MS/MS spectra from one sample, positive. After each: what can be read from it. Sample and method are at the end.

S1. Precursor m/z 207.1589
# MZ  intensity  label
55.055  13  C4H7+
57.070  22  C4H9+ (piece *CCCC)
83.086  5  C6H11+
84.960  5
89.060  100  C4H9O2+ (piece *CCOCCO)
90.063  4
101.096  14  C6H13O+ (piece *CCOCCCC)
133.086  13  C6H13O3+ (piece *CCOCCOCCO)
149.096  5
151.097  9  C6H15O4+ (piece *OCCOCCOCCO)
Result: Likely Triethylene glycol monobutyl ether, CCCCOCCOCCOCCO (C10H22O4, [M+H]+). Class: Organooxygen compounds. Retention time: 2.4 min.
Possible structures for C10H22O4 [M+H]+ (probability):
Triethylene glycol monobutyl ether, CCCCOCCOCCOCCO: 0.87
none of these: 0.13

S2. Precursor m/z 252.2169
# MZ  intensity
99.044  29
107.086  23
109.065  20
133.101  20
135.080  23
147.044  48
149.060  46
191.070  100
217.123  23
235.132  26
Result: Ion formula probably C12H30NO4+. This spectrum alone may not be enough to confirm it. Much of the strong signal is not assigned to this ion. Retention time: 2.4 min.

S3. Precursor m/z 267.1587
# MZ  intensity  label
99.044  17  C5H7O2+
125.060  13  C7H9O2+
149.096  16  C10H13O+
167.107  22  C10H15O2+
191.107  18  C12H15O2+ loss of C3H8O2
209.117  100  C12H17O3+ loss of C3H6O
210.121  15
245.069  26
249.148  36  C15H21O3+ loss of H2O
267.158  31  C15H23O4+ precursor
Result: Likely formula C15H22O4 ([M+H]+, ion C15H23O4+). Retention time: 2.3 min.

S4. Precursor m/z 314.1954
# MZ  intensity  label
95.086  12  C7H11+
99.044  11  C5H7O2+
105.033  14  C7H5O+
125.060  15  C7H9O2+
149.060  100  C9H9O2+
151.039  11  C8H7O3+
245.069  24
261.148  12  C16H21O3+ loss of 2 H2O + NH3
263.080  11
314.196  20  C16H28NO5+ precursor
Result: Ion formula probably C16H28NO5+. Retention time: 2.3 min.

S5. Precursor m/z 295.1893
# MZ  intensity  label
93.070  49  C7H9+
95.086  71  C7H11+
99.044  100  C5H7O2+
99.080  51  C6H11O+
107.086  68  C8H11+
109.065  58  C7H9O+
123.080  66  C8H11O+
125.096  89  C8H13O+
135.080  84  C9H11O+
159.117  70  C12H15+
Result: Likely formula C17H26O4 ([M+H]+, ion C17H27O4+). Retention time: 2.4 min.

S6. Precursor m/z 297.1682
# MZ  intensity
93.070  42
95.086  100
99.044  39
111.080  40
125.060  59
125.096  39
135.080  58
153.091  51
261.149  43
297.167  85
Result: Small ions: 95.086 C7H11+, 93.070 C7H9+. Tentative formulas, best first: C16H25O5+ (95% of fragment height). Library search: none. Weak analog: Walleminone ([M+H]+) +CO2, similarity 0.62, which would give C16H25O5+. Retention time: 2.4 min.

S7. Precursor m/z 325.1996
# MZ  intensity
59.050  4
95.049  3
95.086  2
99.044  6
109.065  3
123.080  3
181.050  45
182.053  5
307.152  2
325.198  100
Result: Tentative formulas, best first: C18H29O5+ (78% of fragment height). Under C18H29O5+: main product ions: 181.050 C9H9O4+, 123.080 C8H11O+, 109.065 C7H9O+, 99.044 C5H7O2+, 95.086 C7H11+, 95.049 C6H7O+, 59.050 C3H7O+. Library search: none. Retention time: 2.4 min.

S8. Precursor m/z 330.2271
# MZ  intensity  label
99.044  36  C5H7O2+
109.065  23  C7H9O+
123.080  22  C8H11O+
125.096  35  C8H13O+
127.075  30  C7H11O2+
167.107  33  C10H15O2+
209.117  42
249.148  36  C15H21O3+ loss of C2H11NO2
267.159  100  C15H23O4+ loss of C2H9NO
330.228  27  C17H32NO5+ precursor
Result: Likely formula C17H28O5 ([M+NH4]+, ion C17H32NO5+). Retention time: 2.4 min.
Possible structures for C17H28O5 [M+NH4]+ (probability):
Arteether, CCOC1OC2OC3(C)CCC4C(C)CCC(C1C)C24OO3: 0.22
none of these: 0.78

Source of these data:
Species: Homo sapiens
MS platform: Q Exactive
Method: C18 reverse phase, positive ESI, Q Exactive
Time: day 2
Extract: ethanol-water (9:1)
Material: oral cavity swab
